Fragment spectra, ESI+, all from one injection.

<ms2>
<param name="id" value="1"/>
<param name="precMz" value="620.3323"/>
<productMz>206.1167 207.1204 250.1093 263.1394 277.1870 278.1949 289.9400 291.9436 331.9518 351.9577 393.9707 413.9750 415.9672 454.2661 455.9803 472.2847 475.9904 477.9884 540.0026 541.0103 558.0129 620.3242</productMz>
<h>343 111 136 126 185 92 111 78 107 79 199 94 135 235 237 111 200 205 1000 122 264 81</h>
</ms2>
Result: Best ion formula, uncertain: C31H47N4O9+. The selected precursor is its M+1 isotope peak. Retention time: 4.4 min.

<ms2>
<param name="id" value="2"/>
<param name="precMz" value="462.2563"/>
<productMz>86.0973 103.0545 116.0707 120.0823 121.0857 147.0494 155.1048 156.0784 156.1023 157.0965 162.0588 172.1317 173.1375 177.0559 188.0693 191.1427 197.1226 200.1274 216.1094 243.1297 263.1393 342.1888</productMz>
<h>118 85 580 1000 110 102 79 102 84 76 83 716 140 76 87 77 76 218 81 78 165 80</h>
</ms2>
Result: C24H36N3O6+; most likely C24H35N3O6 as [M+H]+. No structure assigned. Retention time: 4.3 min.

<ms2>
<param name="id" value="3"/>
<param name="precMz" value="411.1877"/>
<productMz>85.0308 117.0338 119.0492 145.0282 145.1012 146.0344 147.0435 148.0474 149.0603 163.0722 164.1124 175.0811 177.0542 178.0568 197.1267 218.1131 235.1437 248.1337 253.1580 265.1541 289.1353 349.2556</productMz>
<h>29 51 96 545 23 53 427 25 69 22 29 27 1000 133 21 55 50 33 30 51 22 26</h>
<ann>"" "C8H5O+" "C8H7O+ from *C=Cc1ccc(O)cc1" "C9H5O2+" "" "" "C9H7O2+ coumaroyl acylium" "" "C9H9O2+" "" "" "" "C10H9O3+ feruloyl acylium" "" "" "" "C13H19N2O2+ from *NCCCCNC(=O)C=Cc1ccc(O)cc1" "" "" "C14H21N2O3+" "" ""</ann>
</ms2>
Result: Likely COc1cc(C=CC(=O)NCCCCNC(=O)C=Cc2ccc(O)cc2)ccc1O (C23H26N2O5, [M+H]+). Likely class: Cinnamic acids and derivatives. Retention time: 4.3 min.
Structure candidates for C23H26N2O5 [M+H]+, most likely first: 0.71 COc1cc(C=CC(=O)NCCCCNC(=O)C=Cc2ccc(O)cc2)ccc1O; 0.04 Coumaroyl feruloylputrescine, COc1cc(C=CC(=O)N(CCCCN)C(=O)C=Cc2ccc(O)cc2)ccc1O; 0.25 something else

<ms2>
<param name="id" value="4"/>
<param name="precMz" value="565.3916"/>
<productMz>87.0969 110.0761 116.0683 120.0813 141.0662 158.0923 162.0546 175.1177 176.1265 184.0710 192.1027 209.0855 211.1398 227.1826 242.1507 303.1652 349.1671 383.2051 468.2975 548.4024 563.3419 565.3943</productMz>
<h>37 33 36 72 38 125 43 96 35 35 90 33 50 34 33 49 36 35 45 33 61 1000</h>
<ann>"" "" "" "C8H10N+" "C6H9N2O2+" "C6H12N3O2+" "C9H8NO2+" "" "" "C7H10N3O3+" "C11H14NO2+" "" "C6H19N4O4+" "" "" "C12H23N4O5+" "" "C18H29N3O6+•" "C28H40N2O4+•" "" "" "precursor"</ann>
</ms2>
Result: C30H53N4O6+; most likely C30H52N4O6 as [M+H]+. No structure assigned. Likely class: Steroids and steroid derivatives. This scan alone may not settle the call. Retention time: 4.2 min.

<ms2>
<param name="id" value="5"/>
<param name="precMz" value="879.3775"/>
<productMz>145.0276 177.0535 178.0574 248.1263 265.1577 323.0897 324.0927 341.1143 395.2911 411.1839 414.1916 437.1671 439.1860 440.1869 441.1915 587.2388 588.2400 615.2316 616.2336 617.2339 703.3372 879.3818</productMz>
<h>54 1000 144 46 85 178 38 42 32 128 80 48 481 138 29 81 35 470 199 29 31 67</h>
<ann>"C9H5O2+" "" "" "" "C19H21O+" "C17H13N3O4+•" "" "C18H17N2O5+" "" "C30H23N2+" "C23H28NO6+" "C19H25N4O8+" "C24H27N2O6+" "" "" "C33H35N2O8+" "" "" "" "" "" "precursor"</ann>
</ms2>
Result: C48H55N4O12+; most likely C48H54N4O12 as [M+H]+. No structure assigned. Retention time: 4.6 min.

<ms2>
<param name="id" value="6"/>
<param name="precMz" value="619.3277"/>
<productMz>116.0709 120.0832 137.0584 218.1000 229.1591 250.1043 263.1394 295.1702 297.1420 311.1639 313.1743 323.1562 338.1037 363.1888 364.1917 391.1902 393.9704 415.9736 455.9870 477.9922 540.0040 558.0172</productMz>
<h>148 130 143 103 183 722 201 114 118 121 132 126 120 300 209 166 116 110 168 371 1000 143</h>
<ann>"C5H10NO2+" "" "C6H7N3O+•" "" "C16H21O+" "" "C14H19N2O3+" "C20H23O2+" "" "C20H23O3+" "C15H25N2O5+" "C11H23N4O7+" "C22H14N2O2+•" "" "C23H26NO3+" "" "" "" "" "" "" ""</ann>
</ms2>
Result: Best ion formula, uncertain: C31H47N4O9+. This scan alone may not settle the call. Retention time: 4.4 min.

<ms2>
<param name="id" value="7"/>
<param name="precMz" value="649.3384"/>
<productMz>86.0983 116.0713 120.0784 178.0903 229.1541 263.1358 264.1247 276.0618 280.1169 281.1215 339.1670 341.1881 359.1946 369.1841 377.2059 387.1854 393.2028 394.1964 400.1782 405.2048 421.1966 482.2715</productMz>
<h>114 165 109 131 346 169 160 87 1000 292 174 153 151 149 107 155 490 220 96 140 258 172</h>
<ann>"" "C5H10NO2+" "" "" "C11H21N2O3+" "C9H19N4O5+" "C17H16N2O+•" "C12H10N3O5+" "C14H18NO5+" "" "C15H23N4O5+" "C23H23N3+•" "C17H29NO7+•" "" "C20H29N2O5+" "" "C20H29N2O6+" "C19H28N3O6+" "" "" "C21H29N2O7+" "C20H40N3O10+"</ann>
</ms2>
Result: C32H49N4O10+; most likely C32H48N4O10 as [M+H]+. No structure assigned. Retention time: 4.2 min.

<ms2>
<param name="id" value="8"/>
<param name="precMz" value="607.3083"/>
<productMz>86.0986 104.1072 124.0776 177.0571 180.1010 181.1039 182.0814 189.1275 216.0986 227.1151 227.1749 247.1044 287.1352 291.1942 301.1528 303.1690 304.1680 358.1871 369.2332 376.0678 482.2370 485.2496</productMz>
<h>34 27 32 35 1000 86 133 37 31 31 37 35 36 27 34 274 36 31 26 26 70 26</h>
<ann>"" "" "" "" "C10H14NO2+" "" "C9H12NO3+" "" "" "" "" "" "" "" "" "C17H23N2O3+" "" "" "" "" "" ""</ann>
</ms2>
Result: C33H43N4O7+; most likely C33H42N4O7 as [M+H]+. No structure assigned. Likely class: Tetrapyrroles and derivatives. Retention time: 4.7 min.

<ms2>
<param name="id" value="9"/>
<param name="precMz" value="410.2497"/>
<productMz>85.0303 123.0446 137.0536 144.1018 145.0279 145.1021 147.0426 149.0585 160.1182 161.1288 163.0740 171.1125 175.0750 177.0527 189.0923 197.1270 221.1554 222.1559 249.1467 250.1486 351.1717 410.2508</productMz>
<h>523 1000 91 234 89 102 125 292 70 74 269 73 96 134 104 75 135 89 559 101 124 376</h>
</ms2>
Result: Best ion formula, uncertain: C22H36NO6+. Retention time: 4.4 min.

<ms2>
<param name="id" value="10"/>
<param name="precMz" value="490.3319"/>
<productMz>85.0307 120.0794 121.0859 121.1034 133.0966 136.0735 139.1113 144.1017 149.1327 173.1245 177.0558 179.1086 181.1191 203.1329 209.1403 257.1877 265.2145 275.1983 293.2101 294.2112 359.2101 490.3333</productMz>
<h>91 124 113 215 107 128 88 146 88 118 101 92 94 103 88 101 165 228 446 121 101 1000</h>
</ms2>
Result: Fragments with one fitting formula: 149.1327 C11H17+, 144.1017 C7H14NO2+, 133.0966 C5H13N2O2+, 121.0859 C5H13O3+. Retention time: 4.3 min.

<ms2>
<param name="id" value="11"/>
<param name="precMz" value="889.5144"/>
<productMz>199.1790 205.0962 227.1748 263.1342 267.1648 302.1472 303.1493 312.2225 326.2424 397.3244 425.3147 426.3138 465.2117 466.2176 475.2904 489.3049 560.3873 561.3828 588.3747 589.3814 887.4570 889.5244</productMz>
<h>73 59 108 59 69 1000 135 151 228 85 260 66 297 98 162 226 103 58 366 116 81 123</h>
<ann>"" "C11H13N2O2+" "C12H23N2O2+" "C9H19N4O5+" "" "" "" "" "" "C15H41N8O4+" "" "C31H40N+" "" "" "" "" "C40H50NO+" "C39H49N2O+" "C31H50N5O6+" "" "" "precursor"</ann>
</ms2>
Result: [M+H]+ of C47H68N8O9; a weak lead is CC(C)CC(N)C(=O)NC(CC(C)C)C(=O)NC(C(=O)NC(C(=O)NC(Cc1ccc(O)cc1)C(=O)N1CCCC1C(=O)NC(Cc1c[nH]c2ccccc12)C(=O)O)C(C)C)C(C)C or something close to it. Likely class: Polypeptides. Retention time: 4.6 min.
Structure candidates for C47H68N8O9 [M+H]+, most likely first: 0.63 CC(C)CC(N)C(=O)NC(CC(C)C)C(=O)NC(C(=O)NC(C(=O)NC(Cc1ccc(O)cc1)C(=O)N1CCCC1C(=O)NC(Cc1c[nH]c2ccccc12)C(=O)O)C(C)C)C(C)C; 0.37 something else

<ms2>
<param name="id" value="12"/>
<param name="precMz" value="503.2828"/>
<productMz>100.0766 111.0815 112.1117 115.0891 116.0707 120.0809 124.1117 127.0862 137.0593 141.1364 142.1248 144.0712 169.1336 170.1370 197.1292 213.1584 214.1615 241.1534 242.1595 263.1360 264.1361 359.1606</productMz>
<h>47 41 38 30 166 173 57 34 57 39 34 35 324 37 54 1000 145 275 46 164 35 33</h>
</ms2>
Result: C26H39N4O6+; most likely C26H38N4O6 as [M+H]+. No structure assigned. Retention time: 4.1 min.

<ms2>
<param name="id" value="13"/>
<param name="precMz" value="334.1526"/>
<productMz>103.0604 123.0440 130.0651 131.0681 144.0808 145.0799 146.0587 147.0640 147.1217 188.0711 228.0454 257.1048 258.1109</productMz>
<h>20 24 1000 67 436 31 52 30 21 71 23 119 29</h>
<ann>"" "" "C9H8N+" "" "C10H10N+" "" "" "" "" "C11H10NO2+" "" "" ""</ann>
</ms2>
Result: C20H20N3O2+; most likely C20H19N3O2 as [M+H]+. No structure assigned. Likely class: Indoles and derivatives. Retention time: 4.1 min.
Structure candidates for C20H19N3O2 [M+H]+, most likely first: 0.30 O=C(O)C(Cc1c[nH]c2ccccc12)NCc1c[nH]c2ccccc12; 0.05 CC1(OC(=O)C(N)Cc2c[nH]c3ccccc23)C=Nc2ccccc21; 0.65 something else

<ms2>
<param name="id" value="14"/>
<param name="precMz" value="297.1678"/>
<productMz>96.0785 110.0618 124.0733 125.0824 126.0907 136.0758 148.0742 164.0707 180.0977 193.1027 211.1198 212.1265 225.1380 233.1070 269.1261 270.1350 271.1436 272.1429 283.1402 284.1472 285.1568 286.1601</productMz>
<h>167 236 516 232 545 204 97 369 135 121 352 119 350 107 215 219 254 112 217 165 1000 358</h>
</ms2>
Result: Fragments with one fitting formula: 136.0758 C8H10NO+. Retention time: 4.4 min.

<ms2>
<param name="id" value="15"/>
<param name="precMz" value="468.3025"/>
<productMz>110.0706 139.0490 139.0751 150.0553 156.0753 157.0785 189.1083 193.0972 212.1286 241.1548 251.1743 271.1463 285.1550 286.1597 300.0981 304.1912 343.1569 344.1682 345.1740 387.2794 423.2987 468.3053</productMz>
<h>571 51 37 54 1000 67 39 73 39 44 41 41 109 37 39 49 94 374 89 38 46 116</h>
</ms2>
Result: Best ion formula, uncertain: C24H42N3O6+. This scan alone may not settle the call. Retention time: 4.2 min.

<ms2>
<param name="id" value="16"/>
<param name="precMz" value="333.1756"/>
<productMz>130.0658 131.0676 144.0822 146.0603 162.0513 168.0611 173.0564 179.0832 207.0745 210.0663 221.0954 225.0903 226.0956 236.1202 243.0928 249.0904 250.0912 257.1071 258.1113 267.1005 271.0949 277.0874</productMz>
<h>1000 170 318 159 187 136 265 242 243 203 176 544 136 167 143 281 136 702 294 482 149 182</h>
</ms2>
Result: The ion is C16H26N2NaO4+. This scan alone may not settle the call. Retention time: 4.1 min.

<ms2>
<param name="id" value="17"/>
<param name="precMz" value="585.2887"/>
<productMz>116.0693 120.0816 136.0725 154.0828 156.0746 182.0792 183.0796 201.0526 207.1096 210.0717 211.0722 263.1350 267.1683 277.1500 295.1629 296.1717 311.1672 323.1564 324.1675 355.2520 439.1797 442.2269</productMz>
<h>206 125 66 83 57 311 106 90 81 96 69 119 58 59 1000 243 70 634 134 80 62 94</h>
<ann>"" "C8H10N+" "C3H10N3O3+" "C3H12N3O4+" "" "" "" "" "" "C5H12N3O6+" "C9H11N2O4+" "C9H19N4O5+" "" "C10H21N4O5+" "" "C15H24N2O4+•" "" "C11H23N4O7+" "C16H24N2O5+•" "" "" ""</ann>
</ms2>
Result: Best ion formula, uncertain: C30H41N4O8+. This scan alone may not settle the call. Retention time: 4.7 min.

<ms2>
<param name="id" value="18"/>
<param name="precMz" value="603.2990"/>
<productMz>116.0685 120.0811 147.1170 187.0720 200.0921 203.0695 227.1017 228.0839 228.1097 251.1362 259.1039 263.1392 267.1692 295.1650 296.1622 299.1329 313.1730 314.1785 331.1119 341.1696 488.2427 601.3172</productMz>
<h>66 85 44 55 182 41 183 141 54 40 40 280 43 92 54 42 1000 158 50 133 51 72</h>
<ann>"" "C8H10N+" "C11H15+" "C7H11N2O4+" "C9H14NO4+" "C12H11O3+" "C10H15N2O4+" "" "" "" "C9H15N4O5+" "C14H19N2O3+" "C14H23N2O3+" "C15H23N2O4+" "" "C11H23O9+" "" "" "" "C16H25N2O6+" "" ""</ann>
</ms2>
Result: C30H43N4O9+; most likely C30H42N4O9 as [M+H]+. No structure assigned. This scan alone may not settle the call. Retention time: 4.5 min.

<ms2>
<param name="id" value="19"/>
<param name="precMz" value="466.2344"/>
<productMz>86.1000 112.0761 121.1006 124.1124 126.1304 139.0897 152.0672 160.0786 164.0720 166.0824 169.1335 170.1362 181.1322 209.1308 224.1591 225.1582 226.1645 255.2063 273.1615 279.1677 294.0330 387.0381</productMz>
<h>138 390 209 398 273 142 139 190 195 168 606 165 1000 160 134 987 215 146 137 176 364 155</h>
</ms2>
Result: Fragments with one fitting formula: 169.1335 C9H17N2O+, 124.1124 C8H14N+, 121.1006 C9H13+, 112.0761 C6H10NO+. Retention time: 4.5 min.

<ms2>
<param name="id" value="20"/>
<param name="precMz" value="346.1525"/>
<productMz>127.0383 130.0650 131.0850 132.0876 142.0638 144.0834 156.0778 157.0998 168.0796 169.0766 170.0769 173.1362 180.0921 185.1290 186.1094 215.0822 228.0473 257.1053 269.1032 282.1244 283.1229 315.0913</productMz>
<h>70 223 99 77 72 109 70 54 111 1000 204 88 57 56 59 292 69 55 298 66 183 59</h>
<ann>"" "C9H8N+" "C10H11+" "" "" "" "" "" "" "C11H9N2+" "" "" "" "" "" "C12H11N2O2+" "" "" "" "C16H16N3O2+ (C5H4 lost)" "C20H15N2+ (CH5NO2 lost)" ""</ann>
</ms2>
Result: Best ion formula, uncertain: C21H20N3O2+. Retention time: 4.4 min.

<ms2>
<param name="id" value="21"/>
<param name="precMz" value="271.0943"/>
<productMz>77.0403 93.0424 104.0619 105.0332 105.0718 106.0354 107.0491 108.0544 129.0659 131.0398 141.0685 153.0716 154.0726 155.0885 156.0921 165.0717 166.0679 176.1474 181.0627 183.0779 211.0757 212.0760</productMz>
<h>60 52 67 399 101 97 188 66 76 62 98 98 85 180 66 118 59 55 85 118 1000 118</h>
<ann>"" "" "" "C7H5O+" "" "" "C7H7O+" "" "" "" "" "" "" "" "" "" "" "" "" "" "C14H11O2+ (C2H4O2 lost)" ""</ann>
</ms2>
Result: The ion is C16H15O4+. This scan alone may not settle the call. Retention time: 4.5 min.

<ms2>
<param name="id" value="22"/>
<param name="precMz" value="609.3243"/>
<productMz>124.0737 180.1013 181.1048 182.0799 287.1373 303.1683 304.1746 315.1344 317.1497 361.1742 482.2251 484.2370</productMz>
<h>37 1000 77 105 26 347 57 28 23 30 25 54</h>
<ann>"" "C10H14NO2+" "" "C7H10N4O2+•" "" "" "" "" "" "" "" ""</ann>
</ms2>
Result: C33H45N4O7+; most likely C33H44N4O7 as [M+H]+. No structure assigned. Likely class: Tetrapyrroles and derivatives. Retention time: 4.7 min.
Structure candidates for C33H44N4O7 [M+H]+, most likely first: 0.30 CCC1=C(C)C(Cc2[nH]c(Cc3[nH]c(CC4NC(=O)C(C)=C4CCO)c(C)c3CCC(=O)O)c(CCC(=O)O)c2C)NC1=O; 0.04 CC=C1C(=O)NC(Cc2[nH]c(Cc3[nH]c(=CC4NC(=O)C(C)C4CC)c(=CO)c3CCC(=O)O)c(CCC(=O)O)c2C)C1C; 0.04 CCC1C(=O)NC(Cc2[nH]c(Cc3[nH]c(C=C4NC(=O)C(C)C4CC)c(C)c3CCC(=O)O)c(CCC(=O)O)c2C)C1=CO; 0.62 something else

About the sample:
Organism or sample type: Mus musculus
Mass spectrometer: maXis 4G
Sample: extract: methanol-water (7:3); treatment: vehicle; material: feces
Title: Bile acids gavage experiment
